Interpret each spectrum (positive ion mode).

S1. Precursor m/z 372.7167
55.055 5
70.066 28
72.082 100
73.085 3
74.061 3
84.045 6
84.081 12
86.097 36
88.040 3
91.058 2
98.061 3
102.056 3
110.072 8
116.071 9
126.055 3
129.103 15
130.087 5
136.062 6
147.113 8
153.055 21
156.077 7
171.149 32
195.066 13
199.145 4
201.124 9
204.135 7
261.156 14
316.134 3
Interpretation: Small ions: 156.077 C6H10N3O2+, 147.113 C6H15N2O2+, 116.071 C5H10NO2+, 110.072 C5H8N3+, 86.097 C5H12N+, 84.081 C5H10N+, 84.045 C4H6NO+, 72.082 C4H10N+, 70.066 C4H8N+, 55.055 C4H7+. Often a marker: 86.097 (leucine or isoleucine immonium), 70.066 (proline immonium); isomers are possible. It comes off at 7.5 min.

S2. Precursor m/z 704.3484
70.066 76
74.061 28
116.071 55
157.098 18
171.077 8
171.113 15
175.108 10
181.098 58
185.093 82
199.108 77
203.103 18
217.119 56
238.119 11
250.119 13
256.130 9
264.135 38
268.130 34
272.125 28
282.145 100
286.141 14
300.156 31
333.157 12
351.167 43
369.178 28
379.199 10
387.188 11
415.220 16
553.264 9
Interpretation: Tentative composition C29H50N7O13+. It comes off at 7.4 min.
Fragment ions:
- 70.066: C4H8N+
- 74.061: C3H8NO+
- 116.071: C5H10NO2+
- 157.098: C7H13N2O2+
- 171.077: C7H11N2O3+
- 171.113: C8H15N2O2+
- 175.108: C7H15N2O3+
- 181.098: C9H13N2O2+
- 185.093: C8H13N2O3+
- 199.108: C9H15N2O3+
- 203.103: C8H15N2O4+
- 217.119: C9H17N2O4+
- 238.119: C11H16N3O3+
- 250.119: C12H16N3O3+
- 256.130: C11H18N3O4+
- 264.135: C13H18N3O3+
- 268.130: C12H18N3O4+
- 272.125: C11H18N3O5+
- 282.145: C13H20N3O4+
- 286.141: C12H20N3O5+
- 300.156: C13H22N3O5+

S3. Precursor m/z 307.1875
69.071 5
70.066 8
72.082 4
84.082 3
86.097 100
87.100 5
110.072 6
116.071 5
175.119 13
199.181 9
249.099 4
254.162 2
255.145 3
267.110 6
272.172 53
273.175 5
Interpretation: Small ions: 116.071 C5H10NO2+, 110.072 C5H8N3+, 86.097 C5H12N+, 70.066 C4H8N+. Often a marker: 86.097 (leucine or isoleucine immonium); isomers are possible. It comes off at 7.4 min.

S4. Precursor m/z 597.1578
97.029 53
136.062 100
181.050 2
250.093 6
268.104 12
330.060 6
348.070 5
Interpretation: Tentatively Nc1ncnc2c1ncn2C1OC(COP(=O)(O)OC2C(CO)OC(n3cnc4c(N)ncnc43)C2O)C(O)C1O or a related isomer (C20H25N10O10P, [M+H]+). It comes off at 7.5 min.
Fragment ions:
- 97.029: C5H5O2+
Possible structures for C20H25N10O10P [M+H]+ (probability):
- 0.32 Nc1ncnc2c1ncn2C1OC(COP(=O)(O)OC2C(CO)OC(n3cnc4c(N)ncnc43)C2O)C(O)C1O
- 0.10 Nc1ncnc2c1ncn2C1OC(COP(=O)(O)OC2C(O)C(CO)OC2n2cnc3c(N)ncnc32)C(O)C1O
- 0.04 Nc1ncnc2c1ncn2C1OC(COP(=O)(O)OCC2OC(n3cnc4c(N)ncnc43)C(O)C2O)C(O)C1O
- 0.04 COC1OC(n2cnc3c(N)ncnc32)C(O)C1OP(=O)(O)OCC1OC(n2cnc3c(N)ncnc32)C(O)C1O
- 0.50 none of these

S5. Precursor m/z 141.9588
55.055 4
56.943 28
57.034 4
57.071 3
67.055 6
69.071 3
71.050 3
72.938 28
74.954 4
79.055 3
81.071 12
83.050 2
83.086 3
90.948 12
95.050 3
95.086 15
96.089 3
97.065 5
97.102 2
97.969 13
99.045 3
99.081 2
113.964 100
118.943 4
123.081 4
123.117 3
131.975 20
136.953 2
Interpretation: Reads as iron adduct ion (FeC3H4NO2+). It comes off at 7.5 min.

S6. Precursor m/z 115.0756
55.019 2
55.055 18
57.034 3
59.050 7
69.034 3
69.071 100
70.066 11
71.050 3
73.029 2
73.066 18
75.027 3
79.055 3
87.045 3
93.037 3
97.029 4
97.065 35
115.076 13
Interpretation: Losses from the precursor: H2O to 97.065, C2H2O to 73.066, CH2O2 to 69.071, C2H4O2 to 55.055. Small ions: 97.065 C6H9O+, 73.066 C4H9O+, 70.066 C4H8N+, 69.071 C5H9+, 59.050 C3H7O+, 55.055 C4H7+. It comes off at 7.5 min.

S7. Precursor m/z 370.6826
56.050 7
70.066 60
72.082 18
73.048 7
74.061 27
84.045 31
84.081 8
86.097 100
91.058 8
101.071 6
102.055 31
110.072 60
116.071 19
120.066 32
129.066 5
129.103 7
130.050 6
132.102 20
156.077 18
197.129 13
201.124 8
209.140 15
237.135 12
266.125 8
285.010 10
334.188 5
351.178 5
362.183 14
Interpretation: Small ions: 156.077 C6H10N3O2+, 130.050 C5H8NO3+, 129.066 C5H9N2O2+, 120.066 C4H10NO3+, 116.071 C5H10NO2+, 110.072 C5H8N3+, 102.055 C4H8NO2+, 101.071 C4H9N2O+, 86.097 C5H12N+, 84.081 C5H10N+, 84.045 C4H6NO+, 74.061 C3H8NO+, 72.082 C4H10N+, 70.066 C4H8N+, 56.050 C3H6N+. Often a marker: 110.072 (histidine immonium), 86.097 (leucine or isoleucine immonium), 84.045 (glutamate or glutamine fragment); isomers are possible. It comes off at 7.5 min.

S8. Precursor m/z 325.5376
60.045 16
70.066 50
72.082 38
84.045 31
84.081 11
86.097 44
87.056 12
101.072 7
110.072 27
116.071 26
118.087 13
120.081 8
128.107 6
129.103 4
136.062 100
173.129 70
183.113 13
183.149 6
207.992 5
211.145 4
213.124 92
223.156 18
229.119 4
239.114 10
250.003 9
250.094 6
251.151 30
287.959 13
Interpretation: Small ions: 120.081 C8H10N+, 118.087 C5H12NO2+, 116.071 C5H10NO2+, 110.072 C5H8N3+, 101.072 C4H9N2O+, 87.056 C3H7N2O+, 86.097 C5H12N+, 84.081 C5H10N+, 84.045 C4H6NO+, 72.082 C4H10N+, 70.066 C4H8N+, 60.045 C2H6NO+. Often a marker: 110.072 (histidine immonium), 86.097 (leucine or isoleucine immonium), 84.045 (glutamate or glutamine fragment); isomers are possible. It comes off at 7.5 min.

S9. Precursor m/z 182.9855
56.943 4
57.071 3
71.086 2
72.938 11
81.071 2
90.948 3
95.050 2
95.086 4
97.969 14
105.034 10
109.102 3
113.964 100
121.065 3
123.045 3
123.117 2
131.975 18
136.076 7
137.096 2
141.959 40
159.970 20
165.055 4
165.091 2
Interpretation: Reads as inorganic or metal-containing ion. It comes off at 7.4 min.

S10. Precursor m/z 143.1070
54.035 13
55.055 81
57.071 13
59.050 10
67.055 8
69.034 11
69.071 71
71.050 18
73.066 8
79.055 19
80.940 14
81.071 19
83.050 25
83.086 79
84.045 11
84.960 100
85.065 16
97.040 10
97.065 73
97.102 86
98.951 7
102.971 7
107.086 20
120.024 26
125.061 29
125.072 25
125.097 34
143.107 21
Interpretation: Ion C8H15O2+, likely [M+H]+ of C8H14O2; structure open. It comes off at 7.4 min.
Fragment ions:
- 55.055: C4H7+ (C4H8O2 lost)
- 57.071: C4H9+ (C4H6O2 lost)
- 59.050: C3H7O+ (C5H8O lost)
- 67.055: C5H7+ (C3H8O2 lost)
- 69.034: C4H5O+ (C4H10O lost)
- 69.071: C5H9+ (C3H6O2 lost)
- 71.050: C4H7O+ (C4H8O lost)
- 73.066: C4H9O+ (C4H6O lost)
- 79.055: C6H7+ (C2H8O2 lost)
- 81.071: C6H9+ (C2H6O2 lost)
- 83.050: C5H7O+ (C3H8O lost)
- 83.086: C6H11+ (C2H4O2 lost)
- 85.065: C5H9O+ (C3H6O lost)
- 97.065: C6H9O+ (C2H6O lost)
- 97.102: C7H13+ (CH2O2 lost)
- 107.086: C8H11+ (2 H2O lost)
- 125.097: C8H13O+ (H2O lost)
- 143.107: C8H15O2+ precursor

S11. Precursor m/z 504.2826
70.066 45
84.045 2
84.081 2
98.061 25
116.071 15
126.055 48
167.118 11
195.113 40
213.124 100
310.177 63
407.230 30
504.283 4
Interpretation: Tentatively O=C(O)C1CCCN1C(=O)C1CCCN1C(=O)C1CCCN1C(=O)C1CCCN1C(=O)C1CCCN1 or a related isomer (C25H37N5O6, [M+H]+). It comes off at 7.4 min.
Fragment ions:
- 70.066: C4H8N+
- 98.061: C5H8NO+
- 116.071: C5H10NO2+
- 126.055: C6H8NO2+
- 167.118: C9H15N2O+
- 195.113: C10H15N2O2+
- 213.124: C10H17N2O3+
- 310.177: C15H24N3O4+
- 407.230: C20H31N4O5+ (C5H7NO lost)
- 504.283: C25H38N5O6+ precursor
Possible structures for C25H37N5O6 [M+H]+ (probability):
- 0.68 O=C(O)C1CCCN1C(=O)C1CCCN1C(=O)C1CCCN1C(=O)C1CCCN1C(=O)C1CCCN1
- 0.32 none of these

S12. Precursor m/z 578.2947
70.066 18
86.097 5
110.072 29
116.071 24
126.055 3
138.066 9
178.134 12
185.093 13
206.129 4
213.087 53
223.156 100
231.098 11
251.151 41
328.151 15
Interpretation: Ion C26H40N7O8+, likely [M+H]+ of C26H39N7O8; structure open. It comes off at 7.3 min.
Fragment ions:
- 70.066: C4H8N+
- 86.097: C5H12N+
- 110.072: C5H8N3+
- 116.071: C5H10NO2+
- 138.066: C6H8N3O+
- 178.134: C10H16N3+
- 185.093: C8H13N2O3+
- 206.129: C11H16N3O+
- 213.087: C9H13N2O4+
- 231.098: C9H15N2O5+
- 328.151: C14H22N3O6+

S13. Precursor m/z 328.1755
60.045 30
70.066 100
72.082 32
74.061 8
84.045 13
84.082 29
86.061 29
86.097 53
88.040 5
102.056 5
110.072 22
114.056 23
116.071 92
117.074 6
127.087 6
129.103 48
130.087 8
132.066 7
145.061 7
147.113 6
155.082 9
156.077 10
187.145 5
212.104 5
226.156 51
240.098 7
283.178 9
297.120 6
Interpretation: Formula candidates: C16H26NO6+ (score 0.66, explains 70%). Small ions: 132.066 C5H10NO3+, 116.071 C5H10NO2+, 114.056 C5H8NO2+, 102.056 C4H8NO2+, 88.040 C3H6NO2+, 86.097 C5H12N+, 86.061 C4H8NO+, 84.082 C5H10N+, 84.045 C4H6NO+, 74.061 C3H8NO+, 72.082 C4H10N+, 70.066 C4H8N+, 60.045 C2H6NO+. Often a marker: 86.097 (leucine or isoleucine immonium), 84.082 (lysine or pipecolate immonium), 70.066 (proline immonium); isomers are possible. It comes off at 7.4 min.

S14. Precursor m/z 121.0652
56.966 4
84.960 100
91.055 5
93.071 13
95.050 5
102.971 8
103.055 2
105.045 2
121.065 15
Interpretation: Composition C8H9O+; not identified further. A better scan would help confirm this. Some main peaks are unassigned, so the spectrum may be mixed. It comes off at 7.5 min.

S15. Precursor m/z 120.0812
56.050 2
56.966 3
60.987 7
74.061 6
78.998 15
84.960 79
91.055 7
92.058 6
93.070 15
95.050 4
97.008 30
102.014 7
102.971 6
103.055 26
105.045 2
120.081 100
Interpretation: Composition C8H10N+; not identified further. It comes off at 7.5 min.

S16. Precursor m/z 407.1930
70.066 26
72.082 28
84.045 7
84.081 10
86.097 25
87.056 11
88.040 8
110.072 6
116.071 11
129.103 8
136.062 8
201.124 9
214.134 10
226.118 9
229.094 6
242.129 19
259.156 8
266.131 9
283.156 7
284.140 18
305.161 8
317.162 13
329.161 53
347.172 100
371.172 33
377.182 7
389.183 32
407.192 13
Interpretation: Tentative composition C19H27N4O6+. It comes off at 7.5 min.
Fragment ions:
- 70.066: C4H8N+
- 72.082: C4H10N+
- 84.045: C4H6NO+
- 84.081: C5H10N+
- 86.097: C5H12N+
- 87.056: C3H7N2O+
- 88.040: C3H6NO2+
- 110.072: C5H8N3+
- 116.071: C5H10NO2+
- 129.103: C6H13N2O+
- 201.124: C9H17N2O3+
- 214.134: C13H16N3+
- 229.094: C8H13N4O4+
- 242.129: C14H16N3O+
- 266.131: C16H16N3O+
- 284.140: C16H18N3O2+
- 305.161: C15H21N4O3+
- 317.162: C16H21N4O3+ (C3H6O3 lost)
- 329.161: C17H21N4O3+ (C2H6O3 lost)
- 347.172: C17H23N4O4+ (C2H4O2 lost)
- 371.172: C19H23N4O4+ (2 H2O lost)
- 377.182: C18H25N4O5+ (CH2O lost)
- 389.183: C19H25N4O5+ (H2O lost)
- 407.192: C19H27N4O6+ precursor

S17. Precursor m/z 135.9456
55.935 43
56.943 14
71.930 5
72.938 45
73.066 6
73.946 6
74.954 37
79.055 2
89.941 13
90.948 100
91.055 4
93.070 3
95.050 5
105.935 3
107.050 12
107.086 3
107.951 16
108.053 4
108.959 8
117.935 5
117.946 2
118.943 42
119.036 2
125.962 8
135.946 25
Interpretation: Reads as inorganic or metal-containing ion. It comes off at 7.5 min.

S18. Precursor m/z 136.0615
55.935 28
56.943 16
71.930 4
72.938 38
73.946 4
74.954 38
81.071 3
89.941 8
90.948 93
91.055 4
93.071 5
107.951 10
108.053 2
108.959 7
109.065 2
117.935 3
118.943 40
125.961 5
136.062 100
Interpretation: Tentative composition C5H6N5+. Some main peaks are unassigned, so the spectrum may be mixed. It comes off at 7.5 min.

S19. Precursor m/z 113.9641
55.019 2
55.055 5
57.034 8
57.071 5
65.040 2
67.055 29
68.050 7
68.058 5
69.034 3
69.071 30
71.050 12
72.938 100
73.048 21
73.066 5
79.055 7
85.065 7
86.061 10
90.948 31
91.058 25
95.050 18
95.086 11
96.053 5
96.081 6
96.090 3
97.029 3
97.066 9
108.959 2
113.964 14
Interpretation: Reads as iron adduct ion (FeC2H4NO+). It comes off at 7.5 min.

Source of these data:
Source: Mus musculus
Mass spectrometer: Q-Exactive
Study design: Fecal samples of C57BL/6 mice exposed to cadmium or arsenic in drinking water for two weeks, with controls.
This injection: material: feces; strain: C57BL/6; method: nanoLC Q-Exactive positive DDA; medium: drinking water; time: 2 weeks exposure
Project: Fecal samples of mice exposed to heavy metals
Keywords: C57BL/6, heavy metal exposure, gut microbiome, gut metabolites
